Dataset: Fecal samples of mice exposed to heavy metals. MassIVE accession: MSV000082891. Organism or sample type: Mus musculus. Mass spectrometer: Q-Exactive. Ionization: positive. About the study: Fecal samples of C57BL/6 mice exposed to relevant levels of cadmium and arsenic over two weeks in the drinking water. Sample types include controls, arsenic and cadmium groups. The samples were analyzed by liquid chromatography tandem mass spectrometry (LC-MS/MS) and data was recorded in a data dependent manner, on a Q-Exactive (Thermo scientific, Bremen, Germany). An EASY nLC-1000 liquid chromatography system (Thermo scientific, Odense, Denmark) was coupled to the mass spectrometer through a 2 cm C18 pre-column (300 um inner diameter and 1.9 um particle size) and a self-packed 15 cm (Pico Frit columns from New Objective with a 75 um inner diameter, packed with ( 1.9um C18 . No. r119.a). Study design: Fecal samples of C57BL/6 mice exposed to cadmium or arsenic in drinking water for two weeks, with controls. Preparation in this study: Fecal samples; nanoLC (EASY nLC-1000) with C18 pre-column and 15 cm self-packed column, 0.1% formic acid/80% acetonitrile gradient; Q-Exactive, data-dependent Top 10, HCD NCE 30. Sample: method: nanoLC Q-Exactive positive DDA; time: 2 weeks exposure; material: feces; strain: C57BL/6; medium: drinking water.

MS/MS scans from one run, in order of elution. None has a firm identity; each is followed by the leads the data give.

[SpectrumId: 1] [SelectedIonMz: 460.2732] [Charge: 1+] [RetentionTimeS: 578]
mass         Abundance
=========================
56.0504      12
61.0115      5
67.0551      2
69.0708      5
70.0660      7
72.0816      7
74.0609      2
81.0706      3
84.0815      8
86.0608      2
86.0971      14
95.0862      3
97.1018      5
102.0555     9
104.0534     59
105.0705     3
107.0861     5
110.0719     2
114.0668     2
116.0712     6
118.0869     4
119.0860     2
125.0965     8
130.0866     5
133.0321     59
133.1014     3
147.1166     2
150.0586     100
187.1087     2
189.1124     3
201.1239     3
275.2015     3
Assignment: Best ion formula, uncertain: C23H42NO6S+.
Peak formulas, by exact mass: 150.0586: C5H12NO2S+; 133.0321: C5H9O2S+; 130.0866: C6H12NO2+; 125.0965: C8H13O+; 116.0712: C5H10NO2+; 107.0861: C8H11+; 104.0534: C4H10NS+; 102.0555: C4H8NO2+; 97.1018: C7H13+; 86.0971: C5H12N+; 84.0815: C5H10N+; 72.0816: C4H10N+; 70.0660: C4H8N+; 69.0708: C5H9+; 61.0115: C2H5S+; 56.0504: C3H6N+

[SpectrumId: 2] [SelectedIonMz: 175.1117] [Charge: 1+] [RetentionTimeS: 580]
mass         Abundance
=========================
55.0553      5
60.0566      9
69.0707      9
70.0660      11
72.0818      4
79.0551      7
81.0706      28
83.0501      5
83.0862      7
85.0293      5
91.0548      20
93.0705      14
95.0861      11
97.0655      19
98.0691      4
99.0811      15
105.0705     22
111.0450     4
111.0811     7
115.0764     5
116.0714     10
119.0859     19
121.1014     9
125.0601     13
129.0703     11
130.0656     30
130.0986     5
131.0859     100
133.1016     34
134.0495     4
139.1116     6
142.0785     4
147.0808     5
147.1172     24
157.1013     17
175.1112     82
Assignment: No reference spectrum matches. Formula: undetermined. Mass differences fit H2O to 157.1013, CO to 147.1172, C2H2O to 133.1016, C6H6 to 97.0655. Fragments with one fitting formula: 157.1013 C12H13+, 147.1172 C11H15+, 133.1016 C10H13+, 131.0859 C10H11+, 130.0656 C9H8N+, 129.0703 C10H9+, 121.1014 C9H13+, 119.0859 C9H11+, 111.0811 C7H11O+, 105.0705 C8H9+, 99.0811 C6H11O+, 97.0655 C6H9O+, 95.0861 C7H11+, 93.0705 C7H9+, 91.0548 C7H7+, 83.0862 C6H11+, 81.0706 C6H9+, 79.0551 C6H7+, 69.0707 C5H9+.

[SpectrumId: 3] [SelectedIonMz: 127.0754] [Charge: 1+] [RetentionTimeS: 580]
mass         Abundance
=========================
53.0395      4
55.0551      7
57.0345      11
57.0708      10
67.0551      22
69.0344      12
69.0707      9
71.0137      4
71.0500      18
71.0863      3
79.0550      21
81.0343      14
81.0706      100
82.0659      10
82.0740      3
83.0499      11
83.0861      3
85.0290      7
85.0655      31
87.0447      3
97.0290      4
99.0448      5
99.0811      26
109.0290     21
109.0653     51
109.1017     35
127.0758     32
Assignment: Likely formula C7H10O2 ([M+H]+, ion C7H11O2+).
Peak formulas, by exact mass: 127.0758: precursor; 109.0653: C7H9O+ loss of H2O; 99.0811: C6H11O+ loss of CO; 99.0448: C5H7O2+ loss of C2H4; 85.0655: C5H9O+ loss of C2H2O; 85.0290: C4H5O2+ loss of C3H6; 83.0499: C5H7O+ loss of C2H4O; 81.0706: C6H9+ loss of CH2O2; 81.0343: C5H5O+ loss of C2H6O; 79.0550: C6H7+ loss of CH4O2; 71.0500: C4H7O+ loss of C3H4O; 69.0707: C5H9+ loss of C2H2O2; 69.0344: C4H5O+ loss of C3H6O; 67.0551: C5H7+ loss of C2H4O2; 57.0708: C4H9+ loss of C3H2O2; 57.0345: C3H5O+ loss of C4H6O; 55.0551: C4H7+ loss of C3H4O2
Ranked candidates for C7H10O2 [M+H]+: 8% 5-methylhex-4-ene-2,3-dione, CC(=O)C(=O)C=C(C)C; 6% 2-oxohept-3-enal, CCCC=CC(=O)C=O; 6% CC1CC(C)C(=O)C1=O; 5% 2-methylhex-2-enedial, CC(C=O)=CCCC=O; 75% other

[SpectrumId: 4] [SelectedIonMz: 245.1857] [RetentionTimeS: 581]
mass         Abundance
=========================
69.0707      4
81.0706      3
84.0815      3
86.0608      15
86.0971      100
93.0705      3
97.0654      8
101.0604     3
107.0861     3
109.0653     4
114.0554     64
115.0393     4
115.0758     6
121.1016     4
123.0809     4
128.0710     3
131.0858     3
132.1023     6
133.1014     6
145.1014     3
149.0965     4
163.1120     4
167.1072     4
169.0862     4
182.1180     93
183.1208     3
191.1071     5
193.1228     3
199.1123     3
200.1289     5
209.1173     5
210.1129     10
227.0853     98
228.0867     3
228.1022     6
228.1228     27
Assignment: Best ion formula, uncertain: C12H25N2O3+.
Peak formulas, by exact mass: 200.1289: C10H18NO3+ loss of C2H7N; 182.1180: C10H16NO2+ loss of C2H9NO; 149.0965: C10H13O+ loss of C2H12N2O2; 133.1014: C10H13+; 132.1023: C6H14NO2+; 123.0809: C8H11O+; 115.0758: C6H11O2+; 115.0393: C5H7O3+; 114.0554: C5H8NO2+; 97.0654: C6H9O+; 86.0971: C5H12N+; 86.0608: C4H8NO+; 69.0707: C5H9+

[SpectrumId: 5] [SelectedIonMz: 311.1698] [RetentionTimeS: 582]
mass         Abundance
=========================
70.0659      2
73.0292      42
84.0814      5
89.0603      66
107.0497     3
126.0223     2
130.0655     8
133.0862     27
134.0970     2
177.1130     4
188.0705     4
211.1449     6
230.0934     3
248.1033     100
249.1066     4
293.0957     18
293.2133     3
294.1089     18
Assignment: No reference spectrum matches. Formula: undetermined. Fragments with one fitting formula: 130.0655 C9H8N+, 89.0603 C4H9O2+, 84.0814 C5H10N+, 73.0292 C3H5O2+.

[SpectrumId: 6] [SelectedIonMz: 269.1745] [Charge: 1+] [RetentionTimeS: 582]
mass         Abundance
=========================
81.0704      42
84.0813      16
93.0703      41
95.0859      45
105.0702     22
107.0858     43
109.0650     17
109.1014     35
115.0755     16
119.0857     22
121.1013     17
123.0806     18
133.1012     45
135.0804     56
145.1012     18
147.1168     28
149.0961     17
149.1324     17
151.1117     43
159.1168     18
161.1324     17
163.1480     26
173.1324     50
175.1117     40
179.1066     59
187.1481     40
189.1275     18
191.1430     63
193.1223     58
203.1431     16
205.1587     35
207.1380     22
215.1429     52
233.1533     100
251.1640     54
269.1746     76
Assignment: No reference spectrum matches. Formula: undetermined. Mass differences fit H2O to 251.1640, 2 H2O to 233.1533, 3 H2O to 215.1429, CH2O2 + H2O to 205.1587. Fragments with one fitting formula: 163.1480 C12H19+, 161.1324 C12H17+, 149.1324 C11H17+, 147.1168 C11H15+, 133.1012 C10H13+, 121.1013 C9H13+, 119.0857 C9H11+, 109.1014 C8H13+, 107.0858 C8H11+, 105.0702 C8H9+, 95.0859 C7H11+, 93.0703 C7H9+, 84.0813 C5H10N+, 81.0704 C6H9+.

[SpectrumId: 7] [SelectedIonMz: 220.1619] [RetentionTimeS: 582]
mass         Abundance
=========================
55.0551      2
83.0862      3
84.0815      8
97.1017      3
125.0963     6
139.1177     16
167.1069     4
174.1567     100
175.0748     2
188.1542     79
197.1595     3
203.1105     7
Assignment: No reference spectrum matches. Formula: undetermined. Mass differences fit CH2O2 to 174.1567.

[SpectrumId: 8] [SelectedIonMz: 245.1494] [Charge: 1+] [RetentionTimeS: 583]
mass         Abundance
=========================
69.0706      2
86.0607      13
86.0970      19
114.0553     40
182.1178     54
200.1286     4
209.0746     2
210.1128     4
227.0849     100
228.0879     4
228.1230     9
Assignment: Ion formula C11H21N2O4+; adduct and structure open. Another ion of the same compound would help confirm this.
Peak formulas, by exact mass: 228.1230: C11H18NO4+ loss of NH3; 182.1178: C10H16NO2+ loss of CH5NO2; 114.0553: C5H8NO2+; 86.0970: C5H12N+; 86.0607: C4H8NO+

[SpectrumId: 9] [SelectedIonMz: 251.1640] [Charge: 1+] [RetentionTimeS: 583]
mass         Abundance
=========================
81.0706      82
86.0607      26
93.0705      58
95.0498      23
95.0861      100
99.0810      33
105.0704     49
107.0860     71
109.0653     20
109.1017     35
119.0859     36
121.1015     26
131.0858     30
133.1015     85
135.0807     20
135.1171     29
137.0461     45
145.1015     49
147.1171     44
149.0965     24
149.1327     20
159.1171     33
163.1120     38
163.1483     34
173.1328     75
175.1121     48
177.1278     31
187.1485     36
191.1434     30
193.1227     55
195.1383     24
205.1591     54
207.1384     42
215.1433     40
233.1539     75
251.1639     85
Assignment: Likely formula C15H22O3 ([M+H]+, ion C15H23O3+).
Peak formulas, by exact mass: 251.1639: precursor; 233.1539: C15H21O2+ loss of H2O; 215.1433: C15H19O+ loss of 2 H2O; 207.1384: C13H19O2+ loss of C2H4O; 205.1591: C14H21O+ loss of CH2O2; 195.1383: C12H19O2+ loss of C3H4O; 193.1227: C12H17O2+ loss of C3H6O; 191.1434: C13H19O+ loss of C2H4O2; 187.1485: C14H19+ loss of CH2O2 + H2O; 177.1278: C12H17O+ loss of C3H6O2; 175.1121: C12H15O+ loss of C3H8O2; 173.1328: C13H17+ loss of C2H6O3; 163.1483: C12H19+ loss of C3H4O3; 163.1120: C11H15O+ loss of C4H8O2; 159.1171: C12H15+ loss of C3H8O3; 149.1327: C11H17+; 149.0965: C10H13O+; 147.1171: C11H15+; 145.1015: C11H13+; 135.1171: C10H15+; 135.0807: C9H11O+; 133.1015: C10H13+; 131.0858: C10H11+; 121.1015: C9H13+; 119.0859: C9H11+; 109.1017: C8H13+; 109.0653: C7H9O+; 107.0860: C8H11+; 105.0704: C8H9+; 99.0810: C6H11O+; 95.0861: C7H11+; 95.0498: C6H7O+; 93.0705: C7H9+; 81.0706: C6H9+

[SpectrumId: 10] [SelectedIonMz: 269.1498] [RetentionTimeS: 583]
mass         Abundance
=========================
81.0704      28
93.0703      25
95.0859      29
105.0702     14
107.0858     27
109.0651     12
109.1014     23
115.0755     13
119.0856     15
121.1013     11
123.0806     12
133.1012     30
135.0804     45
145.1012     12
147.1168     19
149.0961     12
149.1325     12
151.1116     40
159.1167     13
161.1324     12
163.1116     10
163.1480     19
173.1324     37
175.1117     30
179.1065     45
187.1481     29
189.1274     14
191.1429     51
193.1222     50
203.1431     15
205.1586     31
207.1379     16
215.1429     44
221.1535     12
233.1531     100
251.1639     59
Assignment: Likely formula C13H20N2O4 ([M+H]+, ion C13H21N2O4+). This scan alone may not settle the call.
Peak formulas, by exact mass: 193.1222: C12H17O2+ loss of CH4N2O2; 179.1065: C11H15O2+ loss of C2H6N2O2; 175.1117: C12H15O+ loss of CH6N2O3; 163.1480: C12H19+; 163.1116: C11H15O+; 161.1324: C12H17+; 159.1167: C12H15+; 151.1116: C10H15O+; 149.1325: C11H17+; 149.0961: C10H13O+; 147.1168: C11H15+; 145.1012: C11H13+; 135.0804: C9H11O+; 133.1012: C10H13+; 123.0806: C8H11O+; 121.1013: C9H13+; 119.0856: C9H11+; 115.0755: C6H11O2+; 109.1014: C8H13+; 109.0651: C7H9O+; 107.0858: C8H11+; 105.0702: C8H9+; 95.0859: C7H11+; 93.0703: C7H9+; 81.0704: C6H9+

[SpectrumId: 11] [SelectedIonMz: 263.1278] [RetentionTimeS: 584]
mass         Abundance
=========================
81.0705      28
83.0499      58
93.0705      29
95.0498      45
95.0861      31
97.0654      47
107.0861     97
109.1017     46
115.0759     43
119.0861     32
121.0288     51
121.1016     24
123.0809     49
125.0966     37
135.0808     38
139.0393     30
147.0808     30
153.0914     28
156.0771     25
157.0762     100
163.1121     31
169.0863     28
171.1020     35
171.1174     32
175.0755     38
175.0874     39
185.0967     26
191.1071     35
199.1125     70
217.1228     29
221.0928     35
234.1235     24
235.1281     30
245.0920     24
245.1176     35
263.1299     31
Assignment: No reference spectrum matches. Formula: undetermined. Mass differences fit H2O to 245.1176, CH2O2 to 217.1228, CH2O2 + H2O to 199.1125. Fragments with one fitting formula: 171.1174 C13H15+, 157.0762 C10H9N2+, 156.0771 C6H10N3O2+, 121.1016 C9H13+, 119.0861 C9H11+, 109.1017 C8H13+, 107.0861 C8H11+, 97.0654 C6H9O+, 95.0861 C7H11+, 95.0498 C6H7O+, 93.0705 C7H9+, 83.0499 C5H7O+, 81.0705 C6H9+.

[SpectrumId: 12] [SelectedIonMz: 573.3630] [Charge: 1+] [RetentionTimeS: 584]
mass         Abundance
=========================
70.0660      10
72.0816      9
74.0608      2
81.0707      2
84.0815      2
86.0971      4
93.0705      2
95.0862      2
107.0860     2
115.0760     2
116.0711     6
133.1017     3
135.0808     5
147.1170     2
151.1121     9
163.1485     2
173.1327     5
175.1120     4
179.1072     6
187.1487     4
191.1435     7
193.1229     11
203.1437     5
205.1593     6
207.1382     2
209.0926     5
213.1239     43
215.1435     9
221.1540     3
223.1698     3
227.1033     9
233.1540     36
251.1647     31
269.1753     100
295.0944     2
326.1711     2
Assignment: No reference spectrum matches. Formula: undetermined. Fragments with one fitting formula: 173.1327 C13H17+, 116.0711 C5H10NO2+, 72.0816 C4H10N+, 70.0660 C4H8N+.

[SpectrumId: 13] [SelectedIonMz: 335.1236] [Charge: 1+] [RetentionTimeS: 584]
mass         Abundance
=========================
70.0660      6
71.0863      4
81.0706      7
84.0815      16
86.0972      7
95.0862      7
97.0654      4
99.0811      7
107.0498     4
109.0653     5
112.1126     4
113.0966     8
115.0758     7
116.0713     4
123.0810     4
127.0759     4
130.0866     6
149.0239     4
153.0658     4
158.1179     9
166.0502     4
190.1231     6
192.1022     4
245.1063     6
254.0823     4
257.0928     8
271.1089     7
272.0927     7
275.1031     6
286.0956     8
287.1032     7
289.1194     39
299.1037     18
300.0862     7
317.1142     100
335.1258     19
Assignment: Likely formula C16H18N2O6 ([M+H]+, ion C16H19N2O6+). This scan alone may not settle the call.
Peak formulas, by exact mass: 335.1258: precursor; 317.1142: C16H17N2O5+ loss of H2O; 300.0862: C16H14NO5+ loss of H2O + NH3; 299.1037: C16H15N2O4+ loss of 2 H2O; 289.1194: C15H17N2O4+ loss of CH2O2; 287.1032: C15H15N2O4+ loss of CH4O2; 275.1031: C14H15N2O4+ loss of C2H4O2; 272.0927: C15H14NO4+ loss of CH5NO2; 271.1089: C15H15N2O3+ loss of CH2O2 + H2O; 257.0928: C14H13N2O3+ loss of C2H6O3; 254.0823: C15H12NO3+ loss of CH7NO3; 192.1022: C11H14NO2+; 190.1231: C12H16NO+; 130.0866: C6H12NO2+; 127.0759: C7H11O2+; 123.0810: C8H11O+; 115.0758: C6H11O2+; 113.0966: C7H13O+; 109.0653: C7H9O+; 99.0811: C6H11O+; 95.0862: C7H11+; 86.0972: C5H12N+; 84.0815: C5H10N+; 81.0706: C6H9+; 71.0863: C5H11+; 70.0660: C4H8N+
Ranked candidates for C16H18N2O6 [M+H]+: 17% O=C(O)CCC(NC(Cc1c[nH]c2ccccc12)C(=O)O)C(=O)O; 83% other

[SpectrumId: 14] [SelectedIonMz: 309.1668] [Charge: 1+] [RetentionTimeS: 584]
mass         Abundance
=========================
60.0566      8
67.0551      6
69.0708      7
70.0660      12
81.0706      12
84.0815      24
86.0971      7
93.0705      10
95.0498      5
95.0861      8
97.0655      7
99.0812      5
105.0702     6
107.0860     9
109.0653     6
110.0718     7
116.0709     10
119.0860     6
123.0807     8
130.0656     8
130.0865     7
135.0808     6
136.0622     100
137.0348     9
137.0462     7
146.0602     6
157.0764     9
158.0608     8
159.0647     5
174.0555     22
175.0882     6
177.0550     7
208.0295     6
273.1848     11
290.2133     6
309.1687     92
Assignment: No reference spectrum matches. Formula: undetermined. Fragments with one fitting formula: 119.0860 C9H11+, 116.0709 C5H10NO2+, 107.0860 C8H11+, 105.0702 C8H9+, 99.0812 C6H11O+, 97.0655 C6H9O+, 95.0861 C7H11+, 95.0498 C6H7O+, 93.0705 C7H9+, 86.0971 C5H12N+, 84.0815 C5H10N+, 81.0706 C6H9+, 70.0660 C4H8N+, 69.0708 C5H9+, 67.0551 C5H7+.

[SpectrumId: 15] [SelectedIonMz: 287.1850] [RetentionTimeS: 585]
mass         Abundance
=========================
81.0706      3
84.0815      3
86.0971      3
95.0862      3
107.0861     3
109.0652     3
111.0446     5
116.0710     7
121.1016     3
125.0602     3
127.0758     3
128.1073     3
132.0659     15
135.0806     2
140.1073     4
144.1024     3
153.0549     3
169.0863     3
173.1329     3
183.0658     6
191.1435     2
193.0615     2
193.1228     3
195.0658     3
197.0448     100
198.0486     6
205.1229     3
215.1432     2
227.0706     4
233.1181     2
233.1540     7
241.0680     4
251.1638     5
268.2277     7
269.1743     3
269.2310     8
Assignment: Best ion formula, uncertain: C15H27O5+. This scan alone may not settle the call. Some main peaks are unassigned, so the spectrum may be mixed.

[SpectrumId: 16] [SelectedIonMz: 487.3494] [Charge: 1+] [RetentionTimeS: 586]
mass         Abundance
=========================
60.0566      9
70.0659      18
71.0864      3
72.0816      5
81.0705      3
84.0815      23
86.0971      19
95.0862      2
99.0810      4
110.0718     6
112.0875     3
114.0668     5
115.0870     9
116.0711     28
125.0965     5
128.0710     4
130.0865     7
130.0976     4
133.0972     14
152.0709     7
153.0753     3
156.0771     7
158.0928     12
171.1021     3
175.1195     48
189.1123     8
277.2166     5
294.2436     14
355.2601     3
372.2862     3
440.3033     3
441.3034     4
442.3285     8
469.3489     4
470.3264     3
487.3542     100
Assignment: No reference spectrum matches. Formula candidates: C24H47N4O6+ (score 0.61, explains 100%). Top candidate: [M+H]+ of C24H46N4O6. If C24H47N4O6+: fragments: 470.3264 C24H44N3O6+, 442.3285 C23H44N3O5+, 372.2862 C19H38N3O4+, 355.2601 C19H35N2O4+, 294.2436 C18H32NO2+, 277.2166 C18H29O2+, 189.1123 C9H17O4+, 175.1195 C6H15N4O2+, 171.1021 C9H15O3+, 158.0928 C6H12N3O2+, 156.0771 C6H10N3O2+, 152.0709 C8H10NO2+, 133.0972 C5H13N2O2+, 130.0976 C5H12N3O+, 130.0865 C6H12NO2+, 128.0710 C6H10NO2+, 125.0965 C8H13O+, 116.0711 C5H10NO2+, 115.0870 C5H11N2O+, 114.0668 C4H8N3O+, 112.0875 C5H10N3+, 110.0718 C5H8N3+, 99.0810 C6H11O+, 95.0862 C7H11+, 86.0971 C5H12N+, 84.0815 C5H10N+, 81.0705 C6H9+, 72.0816 C4H10N+, 71.0864 C5H11+, 70.0659 C4H8N+. Mass differences fit CH3NO to 442.3285.
